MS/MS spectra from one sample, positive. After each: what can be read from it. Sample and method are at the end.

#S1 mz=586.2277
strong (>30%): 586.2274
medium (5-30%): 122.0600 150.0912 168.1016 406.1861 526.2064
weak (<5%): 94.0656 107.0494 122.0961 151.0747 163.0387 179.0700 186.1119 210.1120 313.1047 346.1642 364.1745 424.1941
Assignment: Neutral losses: C2H4O2 to 526.2064. Ranked ion formulas (unconfirmed): C30H36NO11+ (97% of fragment height); C23H41NO14P+ (100% of fragment height). If C30H36NO11+: fragments: 526.2064 C28H32NO9+, 406.1861 C21H28NO7+, 364.1745 C19H26NO6+, 346.1642 C19H24NO5+, 210.1120 C11H16NO3+, 186.1119 C9H16NO3+, 179.0700 C10H11O3+, 168.1016 C9H14NO2+, 163.0387 C9H7O3+, 151.0747 C9H11O2+, 150.0912 C9H12NO+, 122.0961 C8H12N+, 122.0600 C7H8NO+, 107.0494 C7H7O+, 94.0656 C6H8N+. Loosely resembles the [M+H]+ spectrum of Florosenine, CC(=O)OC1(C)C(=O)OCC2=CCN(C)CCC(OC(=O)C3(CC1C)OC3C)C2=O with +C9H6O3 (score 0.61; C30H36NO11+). It comes off at 277 s.

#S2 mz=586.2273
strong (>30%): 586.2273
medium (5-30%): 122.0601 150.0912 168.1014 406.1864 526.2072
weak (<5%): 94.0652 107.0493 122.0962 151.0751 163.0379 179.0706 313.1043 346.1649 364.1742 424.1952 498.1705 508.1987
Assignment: Neutral losses: C2H4O2 to 526.2072. Low-mass fragments fit 122.0962 C8H12N+, 107.0493 C7H7O+. It comes off at 278 s.

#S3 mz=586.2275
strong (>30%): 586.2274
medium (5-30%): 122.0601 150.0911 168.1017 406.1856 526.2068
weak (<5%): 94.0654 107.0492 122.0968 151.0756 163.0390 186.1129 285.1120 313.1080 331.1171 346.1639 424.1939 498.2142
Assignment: Neutral losses: C2H4O2 to 526.2068. Ranked ion formulas (unconfirmed): C30H36NO11+ (100% of fragment height). If C30H36NO11+: fragment formulas: 526.2068 C28H32NO9+, 498.2142 C27H32NO8+, 406.1856 C21H28NO7+, 346.1639 C19H24NO5+, 331.1171 C18H19O6+, 313.1080 C18H17O5+, 285.1120 C17H17O4+, 186.1129 C9H16NO3+, 168.1017 C9H14NO2+, 163.0390 C9H7O3+, 151.0756 C9H11O2+, 150.0911 C9H12NO+, 107.0492 C7H7O+. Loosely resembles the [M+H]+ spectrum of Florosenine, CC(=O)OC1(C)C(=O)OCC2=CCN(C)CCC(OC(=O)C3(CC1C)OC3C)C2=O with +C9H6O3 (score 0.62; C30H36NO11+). It comes off at 279 s.

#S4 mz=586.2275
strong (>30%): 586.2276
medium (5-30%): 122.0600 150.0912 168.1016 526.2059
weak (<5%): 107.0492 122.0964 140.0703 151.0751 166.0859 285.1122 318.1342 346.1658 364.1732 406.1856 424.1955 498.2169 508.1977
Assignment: Neutral losses: C2H4O2 to 526.2059. Ranked ion formulas (unconfirmed): C30H36NO11+ (95% of fragment height). If C30H36NO11+: fragments: 526.2059 C28H32NO9+, 508.1977 C28H30NO8+, 424.1955 C21H30NO8+, 406.1856 C21H28NO7+, 346.1658 C19H24NO5+, 318.1342 C17H20NO5+, 285.1122 C17H17O4+, 168.1016 C9H14NO2+, 166.0859 C9H12NO2+, 151.0751 C9H11O2+, 150.0912 C9H12NO+, 107.0492 C7H7O+. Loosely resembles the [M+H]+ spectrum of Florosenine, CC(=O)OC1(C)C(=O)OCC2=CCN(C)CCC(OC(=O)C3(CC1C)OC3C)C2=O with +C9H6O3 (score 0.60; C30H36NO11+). It comes off at 280 s.

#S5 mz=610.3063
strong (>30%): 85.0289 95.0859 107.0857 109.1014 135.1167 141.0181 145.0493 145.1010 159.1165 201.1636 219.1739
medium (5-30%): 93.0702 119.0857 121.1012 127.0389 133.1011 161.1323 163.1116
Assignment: Low-mass fragments fit 161.1323 C12H17+, 159.1165 C12H15+, 145.1010 C11H13+, 135.1167 C10H15+, 133.1011 C10H13+, 121.1012 C9H13+, 119.0857 C9H11+, 109.1014 C8H13+, 107.0857 C8H11+, 95.0859 C7H11+, 93.0702 C7H9+, 85.0289 C4H5O2+. It comes off at 281 s.

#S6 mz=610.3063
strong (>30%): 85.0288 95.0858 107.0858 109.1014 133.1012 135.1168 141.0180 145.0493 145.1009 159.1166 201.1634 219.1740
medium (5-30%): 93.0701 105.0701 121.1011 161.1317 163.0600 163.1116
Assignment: Ranked ion formulas (unconfirmed): C27H48NO14+ (96% of fragment height). If C27H48NO14+: fragment formulas: 219.1740 C15H23O+, 201.1634 C15H21+, 163.1116 C11H15O+, 163.0600 C6H11O5+, 161.1317 C12H17+, 159.1166 C12H15+, 145.1009 C11H13+, 145.0493 C6H9O4+, 141.0180 C6H5O4+, 135.1168 C10H15+, 133.1012 C10H13+, 121.1011 C9H13+, 109.1014 C8H13+, 107.0858 C8H11+, 105.0701 C8H9+, 95.0858 C7H11+, 93.0701 C7H9+, 85.0288 C4H5O2+. It comes off at 282 s.

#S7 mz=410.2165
strong (>30%): 410.2178 [C21H32NO7+ precursor]
medium (5-30%): 152.1068 [C9H14NO+] 350.1966 [C19H28NO5+ (C2H4O2 lost)] 368.2062 [C19H30NO6+ (C2H2O lost)]
weak (<5%): 109.0649 122.0603 124.0758 163.0762 170.1176 [C9H16NO2+] 212.1286 270.1697 322.1653 [C17H24NO5+ (C4H8O2 lost)] 340.2135 [C18H30NO5+ (C3H2O2 lost)] 350.1611 [C18H24NO6+ (C3H8O lost)] 369.1550 403.0177
Assignment: Ion C21H32NO7+, likely [M+H]+ of C21H31NO7; structure open. Estimated probability 0.81. It comes off at 283 s.
Structure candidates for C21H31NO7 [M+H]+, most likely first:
- CC=C1CC(C)C(C)(OC(C)=O)C(=O)OCC2CCN(C)CCC(OC1=O)C2=O (in silico): 0.13
- something else: 0.87

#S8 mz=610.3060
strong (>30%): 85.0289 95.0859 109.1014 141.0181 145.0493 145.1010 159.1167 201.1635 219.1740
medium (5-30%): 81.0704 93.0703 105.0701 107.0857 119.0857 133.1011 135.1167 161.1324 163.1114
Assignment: Ranked ion formulas (unconfirmed): C27H48NO14+ (100% of fragment height). If C27H48NO14+: fragment formulas: 219.1740 C15H23O+, 201.1635 C15H21+, 163.1114 C11H15O+, 161.1324 C12H17+, 159.1167 C12H15+, 145.1010 C11H13+, 145.0493 C6H9O4+, 141.0181 C6H5O4+, 135.1167 C10H15+, 133.1011 C10H13+, 119.0857 C9H11+, 109.1014 C8H13+, 107.0857 C8H11+, 105.0701 C8H9+, 95.0859 C7H11+, 93.0703 C7H9+, 85.0289 C4H5O2+, 81.0704 C6H9+. It comes off at 284 s.

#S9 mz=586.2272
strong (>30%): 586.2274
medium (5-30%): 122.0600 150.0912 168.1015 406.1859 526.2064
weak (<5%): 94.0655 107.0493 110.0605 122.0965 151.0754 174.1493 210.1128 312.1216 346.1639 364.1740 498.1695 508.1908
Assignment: Neutral losses: C2H4O2 to 526.2064. Low-mass fragments fit 122.0965 C8H12N+, 110.0605 C6H8NO+, 107.0493 C7H7O+, 94.0655 C6H8N+. Ranked ion formulas (unconfirmed): C30H36NO11+ (97% of fragment height). It comes off at 284 s.

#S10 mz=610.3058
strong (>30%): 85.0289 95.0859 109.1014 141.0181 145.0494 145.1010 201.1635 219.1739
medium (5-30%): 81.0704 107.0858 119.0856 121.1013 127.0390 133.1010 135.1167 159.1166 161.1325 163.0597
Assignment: Low-mass fragments fit 161.1325 C12H17+, 159.1166 C12H15+, 145.1010 C11H13+, 135.1167 C10H15+, 133.1010 C10H13+, 121.1013 C9H13+, 119.0856 C9H11+, 109.1014 C8H13+, 107.0858 C8H11+, 95.0859 C7H11+, 85.0289 C4H5O2+, 81.0704 C6H9+. It comes off at 285 s.

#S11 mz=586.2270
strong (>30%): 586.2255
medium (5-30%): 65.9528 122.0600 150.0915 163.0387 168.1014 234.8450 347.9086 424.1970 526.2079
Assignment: Neutral losses: C2H4O2 to 526.2079. Low-mass fragments fit 150.0915 C9H12NO+. Ranked ion formulas (unconfirmed): C30H36NO11+ (75% of fragment height); C23H41NO14P+ (75% of fragment height). It comes off at 286 s.

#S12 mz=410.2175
strong (>30%): 410.2179 [C21H32NO7+ precursor]
medium (5-30%): 350.1972 [C19H28NO5+ (C2H4O2 lost)] 368.2064 [C19H30NO6+ (C2H2O lost)]
weak (<5%): 83.0495 122.0602 [C7H8NO+] 123.0636 124.0754 152.1068 [C9H14NO+] 170.1171 [C9H16NO2+] 322.1652 [C17H24NO5+ (C4H8O2 lost)] 348.1696
Assignment: Ion C21H32NO7+, likely [M+H]+ of C21H31NO7; structure open. Estimated probability 0.81. It comes off at 287 s.
Structure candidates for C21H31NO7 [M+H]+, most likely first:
- CC=C1CC(C)C(C)(OC(C)=O)C(=O)OCC2CCN(C)CCC(OC1=O)C2=O (in silico): 0.13
- something else: 0.87

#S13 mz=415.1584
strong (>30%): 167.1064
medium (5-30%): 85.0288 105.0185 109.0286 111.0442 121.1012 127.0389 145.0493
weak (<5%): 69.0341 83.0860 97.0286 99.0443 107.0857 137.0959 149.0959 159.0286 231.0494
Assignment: Low-mass fragments fit 121.1012 C9H13+, 111.0442 C6H7O2+, 109.0286 C6H5O2+, 105.0185 C3H5O4+, 85.0288 C4H5O2+. Ranked ion formulas (unconfirmed): C19H27O10+ (100% of fragment height). It comes off at 287 s.

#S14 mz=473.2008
strong (>30%): 207.1377 [C13H19O2+] 225.1482 [C13H21O3+]
medium (5-30%): 85.0288 [C4H5O2+] 107.0855 [C8H11+] 109.0285 [C6H5O2+] 109.0650 [C7H9O+] 127.0390 [C6H7O3+] 145.0495 [C6H9O4+] 147.1167 [C11H15+] 149.0956 [C10H13O+] 151.1112 [C10H15O+] 159.0285 [C6H7O5+] 165.0908 [C10H13O2+] 165.1273 [C11H17O+] 167.1064 [C10H15O2+] 179.1429 [C12H19O+] 189.1271 [C13H17O+] 287.1316
Assignment: Ion C22H33O11+, likely [M+H]+ of C22H32O11; structure open. Estimated probability 0.74. It comes off at 290 s.

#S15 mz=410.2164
strong (>30%): 368.2062 [C19H30NO6+ (C2H2O lost)] 410.2178 [C21H32NO7+ precursor]
medium (5-30%): 152.1069 [C9H14NO+] 350.1971 [C19H28NO5+ (C2H4O2 lost)]
weak (<5%): 122.0605 [C7H8NO+] 123.0639 124.0761 [C7H10NO+] 150.0915 151.0955 153.0910 163.0761 170.1173 [C9H16NO2+] 212.1287 [C11H18NO3+] 322.1652 [C17H24NO5+ (C4H8O2 lost)] 340.2141 348.1721 382.2238
Assignment: Ion C21H32NO7+, likely [M+H]+ of C21H31NO7; structure open. Estimated probability 0.81. It comes off at 294 s.
Structure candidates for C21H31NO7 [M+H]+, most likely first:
- CC=C1CC(C)C(C)(OC(C)=O)C(=O)OCC2CCN(C)CCC(OC1=O)C2=O (in silico): 0.13
- something else: 0.87

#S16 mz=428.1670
strong (>30%): 150.0912 [C9H12NO+] 428.1673 [C21H27NNaO7+ precursor]
medium (5-30%): 122.0601 [C7H8NO+]
weak (<5%): 172.0730 219.0623 340.1513 368.1467
Assignment: [M+Na]+ of C21H27NO7; best candidate, uncertain: Clivoline, C=CC1=CC(C)C(C)(OC(C)=O)C(=O)OCC2=CCN(C)CCC(OC1=O)C2=O. Likely class: Carboxylic acids and derivatives. Estimated probability 0.55. It comes off at 296 s.
Structure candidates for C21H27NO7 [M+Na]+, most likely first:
- Clivoline, C=CC1=CC(C)C(C)(OC(C)=O)C(=O)OCC2=CCN(C)CCC(OC1=O)C2=O: 0.55
- Clivorine, C=CC1=CC(C)C(C)(OC(C)=O)C(=O)OCC2=CC[N+]3(C)CCC(OC1=O)C23[O-]: 0.05
- something else: 0.40

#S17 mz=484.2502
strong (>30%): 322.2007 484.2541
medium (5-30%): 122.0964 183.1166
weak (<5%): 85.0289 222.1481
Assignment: Low-mass fragments fit 122.0964 C8H12N+. Ranked ion formulas (unconfirmed): C19H38N3O11+ (100% of fragment height). It comes off at 302 s.

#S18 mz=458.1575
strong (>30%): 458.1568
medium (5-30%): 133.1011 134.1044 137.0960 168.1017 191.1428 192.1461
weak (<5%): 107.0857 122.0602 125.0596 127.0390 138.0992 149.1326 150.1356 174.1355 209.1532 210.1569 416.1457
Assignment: Low-mass fragments fit 149.1326 C11H17+, 133.1011 C10H13+, 122.0602 C7H8NO+, 107.0857 C8H11+. It comes off at 303 s.

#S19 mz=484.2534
strong (>30%): 322.2006 [C18H28NO4+]
medium (5-30%): 122.0964 [C8H12N+] 222.1484 [C13H20NO2+] 484.2534 [C24H38NO9+ precursor]
weak (<5%): 83.0496 85.0289 240.1589
Assignment: Ion C24H38NO9+, likely [M+H]+ of C24H37NO9; structure open. Estimated probability 0.78. It comes off at 303 s.

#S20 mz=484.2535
strong (>30%): 322.2007 [C18H28NO4+]
medium (5-30%): 122.0965 [C8H12N+] 484.2536 [C24H38NO9+ precursor]
weak (<5%): 83.0496 85.0287 127.0388 222.1484 [C13H20NO2+] 240.1587
Assignment: Ion C24H38NO9+, likely [M+H]+ of C24H37NO9; structure open. Estimated probability 0.78. It comes off at 305 s.

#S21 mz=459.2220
strong (>30%): 109.1013 [C8H13+] 119.0856 [C9H11+] 135.1167 [C10H15+] 175.1479 [C13H19+] 193.1584 [C13H21O+] 211.1689 [C13H23O2+]
medium (5-30%): 85.0288 [C4H5O2+] 95.0859 [C7H11+] 107.0858 [C8H11+] 121.1011 [C9H13+] 123.0806 [C8H11O+] 127.0386 [C6H7O3+] 133.1011 [C10H13+] 137.0959 [C9H13O+] 149.1326 [C11H17+] 151.1479 [C11H19+]
weak (<5%): 123.1166 [C9H15+] 165.0903 [C10H13O2+]
Assignment: Tentatively CC1=CC(=O)CC(C)(C)C1CCC(C)OC1OC(COC(=O)CC(=O)O)C(O)C(O)C1O or a related isomer (C22H34O10, [M+H]+). Estimated probability 0.70. It comes off at 307 s.
Structure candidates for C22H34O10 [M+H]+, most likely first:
- CC1=CC(=O)CC(C)(C)C1CCC(C)OC1OC(COC(=O)CC(=O)O)C(O)C(O)C1O: 0.70
- something else: 0.30

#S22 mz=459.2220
strong (>30%): 109.1014 [C8H13+] 119.0856 [C9H11+] 135.1167 [C10H15+] 175.1479 [C13H19+] 193.1585 [C13H21O+] 211.1690 [C13H23O2+]
medium (5-30%): 85.0288 [C4H5O2+] 95.0858 [C7H11+] 107.0857 [C8H11+] 121.1013 [C9H13+] 123.0805 [C8H11O+] 127.0391 [C6H7O3+] 133.1012 [C10H13+] 137.0958 [C9H13O+] 151.1483 [C11H19+] 165.0906 [C10H13O2+]
weak (<5%): 69.0706 105.0185 [C3H5O4+]
Assignment: Tentatively CC1=CC(=O)CC(C)(C)C1CCC(C)OC1OC(COC(=O)CC(=O)O)C(O)C(O)C1O or a related isomer (C22H34O10, [M+H]+). Likely class: Fatty Acyls. Estimated probability 0.70. It comes off at 308 s.
Structure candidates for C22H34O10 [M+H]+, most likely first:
- CC1=CC(=O)CC(C)(C)C1CCC(C)OC1OC(COC(=O)CC(=O)O)C(O)C(O)C1O: 0.70
- something else: 0.30

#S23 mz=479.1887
strong (>30%): 435.1979 [C21H32NaO8+ (CO2 lost)] 479.1881 [C22H32NaO10+ precursor]
medium (5-30%): 289.0526 [C9H14NaO9+] 393.1874 [C19H30NaO7+ (C3H2O3 lost)]
weak (<5%): 107.0860 127.0395 213.1641 227.0528 231.1351 [C13H20NaO2+] 245.0627 [C8H14NaO7+] 271.0415 [C9H12NaO8+] 375.1777 [C19H28NaO6+]
Assignment: Ion C22H32NaO10+, likely [M+Na]+ of C22H32O10; structure open. This scan alone may not settle the call. Estimated probability 0.90. It comes off at 309 s.
Structure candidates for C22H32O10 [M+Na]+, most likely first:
- CC1=CC(=O)CC(C)(C)C1C=CC(C)OC1OC(COC(=O)CC(=O)O)C(O)C(O)C1O (in silico): 0.14
- something else: 0.86

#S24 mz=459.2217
strong (>30%): 109.1014 [C8H13+] 135.1167 [C10H15+] 175.1479 [C13H19+] 193.1585 [C13H21O+] 211.1690 [C13H23O2+]
medium (5-30%): 95.0858 [C7H11+] 119.0856 [C9H11+] 121.1012 [C9H13+] 133.1011 [C10H13+] 137.0961 [C9H13O+] 151.1479 [C11H19+]
weak (<5%): 83.0495 85.0289 107.0857 123.0803 [C8H11O+] 127.0389 149.1326 151.1119
Assignment: Tentatively CC1=CC(=O)CC(C)(C)C1CCC(C)OC1OC(COC(=O)CC(=O)O)C(O)C(O)C1O or a related isomer (C22H34O10, [M+H]+). Estimated probability 0.70. It comes off at 313 s.
Structure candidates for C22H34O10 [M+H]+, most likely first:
- CC1=CC(=O)CC(C)(C)C1CCC(C)OC1OC(COC(=O)CC(=O)O)C(O)C(O)C1O: 0.70
- something else: 0.30

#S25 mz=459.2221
strong (>30%): 109.1015 [C8H13+] 135.1168 [C10H15+] 175.1478 [C13H19+] 193.1585 [C13H21O+] 211.1689 [C13H23O2+]
medium (5-30%): 95.0858 [C7H11+] 107.0856 [C8H11+] 119.0855 [C9H11+] 121.1015 [C9H13+] 127.0389 [C6H7O3+] 133.1012 [C10H13+] 137.0963 [C9H13O+] 151.1478 [C11H19+]
weak (<5%): 81.0705 85.0289 [C4H5O2+] 99.0810 123.0805 [C8H11O+] 145.0489
Assignment: Tentatively CC1=CC(=O)CC(C)(C)C1CCC(C)OC1OC(COC(=O)CC(=O)O)C(O)C(O)C1O or a related isomer (C22H34O10, [M+H]+). Likely class: Fatty Acyls. Estimated probability 0.69. It comes off at 314 s.
Structure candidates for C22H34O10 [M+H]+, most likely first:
- CC1=CC(=O)CC(C)(C)C1CCC(C)OC1OC(COC(=O)CC(=O)O)C(O)C(O)C1O: 0.69
- something else: 0.31

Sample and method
Species: Senecio
Instrument: Orbitrap Fusion
This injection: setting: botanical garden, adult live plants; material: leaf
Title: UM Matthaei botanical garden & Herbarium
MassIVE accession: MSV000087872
